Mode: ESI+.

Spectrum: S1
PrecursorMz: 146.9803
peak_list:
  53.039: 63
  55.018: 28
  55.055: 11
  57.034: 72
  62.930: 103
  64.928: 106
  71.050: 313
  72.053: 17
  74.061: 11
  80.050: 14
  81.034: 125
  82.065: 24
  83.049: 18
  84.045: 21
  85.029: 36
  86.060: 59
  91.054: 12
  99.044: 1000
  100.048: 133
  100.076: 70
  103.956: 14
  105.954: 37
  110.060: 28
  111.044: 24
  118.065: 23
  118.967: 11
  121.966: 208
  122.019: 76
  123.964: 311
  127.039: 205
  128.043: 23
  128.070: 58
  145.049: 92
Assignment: Likely inorganic or metal-containing ion. This scan alone may not settle the call. Retention time: 6.4 min.

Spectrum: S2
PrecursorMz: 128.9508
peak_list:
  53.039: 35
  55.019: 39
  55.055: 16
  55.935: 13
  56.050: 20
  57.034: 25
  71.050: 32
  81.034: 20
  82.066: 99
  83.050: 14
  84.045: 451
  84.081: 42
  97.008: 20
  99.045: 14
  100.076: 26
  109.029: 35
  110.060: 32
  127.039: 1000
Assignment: Best ion formula, uncertain: C2H3Cl2O2+. This spectrum alone may not be enough to confirm it. Some main peaks are unassigned, so the spectrum may be mixed. Retention time: 6.4 min.

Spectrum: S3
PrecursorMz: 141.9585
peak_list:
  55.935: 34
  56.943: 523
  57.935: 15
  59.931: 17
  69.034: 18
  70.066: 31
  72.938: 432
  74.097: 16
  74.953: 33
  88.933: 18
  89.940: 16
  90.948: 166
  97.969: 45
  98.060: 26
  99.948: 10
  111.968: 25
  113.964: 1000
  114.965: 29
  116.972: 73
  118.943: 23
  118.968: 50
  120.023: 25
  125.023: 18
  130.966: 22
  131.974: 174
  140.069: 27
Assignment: Likely inorganic or metal-containing ion. Retention time: 6.4 min.

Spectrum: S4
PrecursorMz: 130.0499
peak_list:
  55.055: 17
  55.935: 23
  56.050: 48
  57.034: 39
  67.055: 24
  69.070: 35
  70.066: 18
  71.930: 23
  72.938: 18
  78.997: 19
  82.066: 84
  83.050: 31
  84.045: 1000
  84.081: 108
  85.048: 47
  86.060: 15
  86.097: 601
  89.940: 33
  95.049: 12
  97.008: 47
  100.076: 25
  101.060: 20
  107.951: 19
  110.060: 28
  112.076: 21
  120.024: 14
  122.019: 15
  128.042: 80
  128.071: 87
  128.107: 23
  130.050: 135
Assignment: [M+H]+ of C5H7NO3; probably Pyroglutamic acid, O=C1CCC(C(=O)O)N1 or a near isomer. Class: Carboxylic acids and derivatives. Retention time: 6.5 min.
Structure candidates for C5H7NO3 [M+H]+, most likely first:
Pyroglutamic acid, O=C1CCC(C(=O)O)N1, p=0.41
4-hydroxy-2,3-dihydro-1H-pyrrole-2-carboxylic acid, O=C(O)C1CC(O)=CN1, p=0.03
none of these, p=0.56
Annotated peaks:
130.050: C5H8NO3+ precursor
84.045: C4H6NO+ (CH2O2 lost)
56.050: C3H6N+ (C2H2O3 lost)

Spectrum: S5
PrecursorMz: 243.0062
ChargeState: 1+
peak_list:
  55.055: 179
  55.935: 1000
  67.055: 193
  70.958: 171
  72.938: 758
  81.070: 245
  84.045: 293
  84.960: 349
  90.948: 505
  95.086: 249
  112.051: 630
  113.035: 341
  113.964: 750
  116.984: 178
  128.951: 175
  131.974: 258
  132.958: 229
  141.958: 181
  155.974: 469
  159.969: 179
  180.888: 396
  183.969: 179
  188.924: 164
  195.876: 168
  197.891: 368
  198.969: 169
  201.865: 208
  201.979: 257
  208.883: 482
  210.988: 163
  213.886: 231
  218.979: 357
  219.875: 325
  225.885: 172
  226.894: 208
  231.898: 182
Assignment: Likely inorganic or metal-containing ion. Retention time: 6.5 min.

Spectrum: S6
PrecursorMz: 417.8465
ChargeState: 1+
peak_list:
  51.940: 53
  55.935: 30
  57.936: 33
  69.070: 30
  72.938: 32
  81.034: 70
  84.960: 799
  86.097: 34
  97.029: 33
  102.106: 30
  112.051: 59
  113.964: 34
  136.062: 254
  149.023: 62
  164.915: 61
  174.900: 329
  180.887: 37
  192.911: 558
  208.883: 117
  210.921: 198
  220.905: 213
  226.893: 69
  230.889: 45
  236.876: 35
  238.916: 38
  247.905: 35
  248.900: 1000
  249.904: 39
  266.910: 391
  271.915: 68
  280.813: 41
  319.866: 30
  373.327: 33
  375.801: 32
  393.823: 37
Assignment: Likely inorganic or metal-containing ion. Retention time: 6.4 min.

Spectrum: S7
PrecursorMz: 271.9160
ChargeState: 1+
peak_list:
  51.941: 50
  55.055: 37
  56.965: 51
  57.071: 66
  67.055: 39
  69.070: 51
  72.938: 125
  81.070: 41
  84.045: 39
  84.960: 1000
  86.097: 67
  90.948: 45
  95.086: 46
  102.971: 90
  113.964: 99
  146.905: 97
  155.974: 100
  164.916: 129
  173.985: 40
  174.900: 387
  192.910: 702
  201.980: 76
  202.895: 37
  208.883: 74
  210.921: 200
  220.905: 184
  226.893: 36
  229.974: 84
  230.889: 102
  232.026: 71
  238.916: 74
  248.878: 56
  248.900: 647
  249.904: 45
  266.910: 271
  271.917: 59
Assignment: Likely inorganic or metal-containing ion. Retention time: 6.4 min.

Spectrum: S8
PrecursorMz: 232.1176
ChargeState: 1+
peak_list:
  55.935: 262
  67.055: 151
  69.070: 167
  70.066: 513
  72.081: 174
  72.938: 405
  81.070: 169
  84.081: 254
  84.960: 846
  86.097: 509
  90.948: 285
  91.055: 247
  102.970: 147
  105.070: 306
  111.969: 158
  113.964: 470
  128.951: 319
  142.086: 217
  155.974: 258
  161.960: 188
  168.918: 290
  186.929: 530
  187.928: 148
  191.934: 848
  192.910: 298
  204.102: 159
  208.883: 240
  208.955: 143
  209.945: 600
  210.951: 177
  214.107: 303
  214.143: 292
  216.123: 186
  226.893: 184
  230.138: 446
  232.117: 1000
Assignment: Best ion formula, uncertain: C10H18NO5+. This ion alone may not settle the call. Some main peaks are unassigned, so the spectrum may be mixed. Retention time: 6.5 min.

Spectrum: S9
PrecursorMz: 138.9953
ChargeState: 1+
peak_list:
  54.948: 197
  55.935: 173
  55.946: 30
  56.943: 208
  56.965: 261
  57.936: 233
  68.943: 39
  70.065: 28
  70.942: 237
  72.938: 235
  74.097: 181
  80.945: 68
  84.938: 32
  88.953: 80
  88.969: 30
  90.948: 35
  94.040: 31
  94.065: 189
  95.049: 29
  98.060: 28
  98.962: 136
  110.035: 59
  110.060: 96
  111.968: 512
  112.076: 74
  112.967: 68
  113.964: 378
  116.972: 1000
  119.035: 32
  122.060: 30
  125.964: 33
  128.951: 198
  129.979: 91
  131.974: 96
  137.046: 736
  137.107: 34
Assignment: Likely inorganic or metal-containing ion. This scan alone may not settle the call. Retention time: 6.4 min.

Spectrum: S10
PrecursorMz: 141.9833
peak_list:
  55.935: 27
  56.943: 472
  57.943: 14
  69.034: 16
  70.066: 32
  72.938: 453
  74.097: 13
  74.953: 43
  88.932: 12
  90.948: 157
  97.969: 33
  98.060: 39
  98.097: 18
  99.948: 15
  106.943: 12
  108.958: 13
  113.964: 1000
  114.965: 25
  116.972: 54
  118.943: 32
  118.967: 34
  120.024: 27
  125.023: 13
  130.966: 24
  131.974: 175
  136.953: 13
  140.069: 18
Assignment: Likely inorganic or metal-containing ion. Retention time: 6.5 min.

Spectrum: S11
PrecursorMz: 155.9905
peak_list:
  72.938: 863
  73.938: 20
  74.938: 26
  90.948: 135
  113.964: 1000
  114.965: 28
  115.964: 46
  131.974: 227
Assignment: Likely inorganic or metal-containing ion. Retention time: 6.4 min.

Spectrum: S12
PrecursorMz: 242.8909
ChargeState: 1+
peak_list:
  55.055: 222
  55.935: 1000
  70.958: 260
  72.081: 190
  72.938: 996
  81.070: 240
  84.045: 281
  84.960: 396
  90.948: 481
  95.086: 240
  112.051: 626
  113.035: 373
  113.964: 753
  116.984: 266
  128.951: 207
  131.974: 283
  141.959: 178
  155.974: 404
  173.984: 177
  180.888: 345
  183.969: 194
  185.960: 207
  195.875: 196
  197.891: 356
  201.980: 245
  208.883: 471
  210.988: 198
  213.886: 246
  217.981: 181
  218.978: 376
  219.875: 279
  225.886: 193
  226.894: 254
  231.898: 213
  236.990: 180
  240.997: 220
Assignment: Likely inorganic or metal-containing ion. Retention time: 6.5 min.

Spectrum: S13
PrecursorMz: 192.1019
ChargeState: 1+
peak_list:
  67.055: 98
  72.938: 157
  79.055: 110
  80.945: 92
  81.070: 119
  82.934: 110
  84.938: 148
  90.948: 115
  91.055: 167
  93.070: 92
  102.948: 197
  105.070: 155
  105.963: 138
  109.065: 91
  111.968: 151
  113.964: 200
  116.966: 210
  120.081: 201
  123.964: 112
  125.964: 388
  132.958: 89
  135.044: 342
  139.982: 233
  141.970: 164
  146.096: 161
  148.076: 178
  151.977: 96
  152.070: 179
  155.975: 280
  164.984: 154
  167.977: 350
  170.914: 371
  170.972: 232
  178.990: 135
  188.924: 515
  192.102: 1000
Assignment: Best ion formula, uncertain: C11H14NO2+. This ion alone may not settle the call. Some main peaks are unassigned, so the spectrum may be mixed. Retention time: 6.5 min.

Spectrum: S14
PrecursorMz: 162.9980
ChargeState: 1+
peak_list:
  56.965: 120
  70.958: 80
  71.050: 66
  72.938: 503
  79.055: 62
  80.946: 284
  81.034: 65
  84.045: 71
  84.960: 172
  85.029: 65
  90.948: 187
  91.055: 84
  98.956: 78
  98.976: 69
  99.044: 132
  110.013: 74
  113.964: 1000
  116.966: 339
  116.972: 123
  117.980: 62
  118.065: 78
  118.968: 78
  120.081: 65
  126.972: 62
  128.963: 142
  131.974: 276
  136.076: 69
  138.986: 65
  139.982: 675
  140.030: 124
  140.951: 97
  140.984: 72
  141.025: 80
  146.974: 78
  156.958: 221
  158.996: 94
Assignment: Likely inorganic or metal-containing ion. This scan alone may not settle the call. Retention time: 6.5 min.

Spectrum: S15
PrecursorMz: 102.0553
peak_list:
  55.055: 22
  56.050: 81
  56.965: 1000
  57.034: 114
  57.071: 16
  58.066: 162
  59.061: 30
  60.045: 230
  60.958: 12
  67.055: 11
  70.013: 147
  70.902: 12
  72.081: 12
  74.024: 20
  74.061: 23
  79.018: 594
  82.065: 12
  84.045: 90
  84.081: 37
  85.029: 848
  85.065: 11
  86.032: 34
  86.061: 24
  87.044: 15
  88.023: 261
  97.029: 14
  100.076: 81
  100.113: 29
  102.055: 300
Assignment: Best ion formula, uncertain: C4H8NO2+. Some main peaks are unassigned, so the spectrum may be mixed. Retention time: 6.4 min.

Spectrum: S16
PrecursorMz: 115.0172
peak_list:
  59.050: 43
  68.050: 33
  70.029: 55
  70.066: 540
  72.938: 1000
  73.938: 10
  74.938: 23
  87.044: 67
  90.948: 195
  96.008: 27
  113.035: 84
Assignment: No formula scored well. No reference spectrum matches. Retention time: 6.4 min.

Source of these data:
Source: Mus musculus
MS platform: Q Exactive Plus
Run details: material: liver; treatment: uninfected, no treatment; method: C8 column, positive mode, Q Exactive Plus; time: 17 days after infection; health: healthy; strain: C3H/HeJ
Project: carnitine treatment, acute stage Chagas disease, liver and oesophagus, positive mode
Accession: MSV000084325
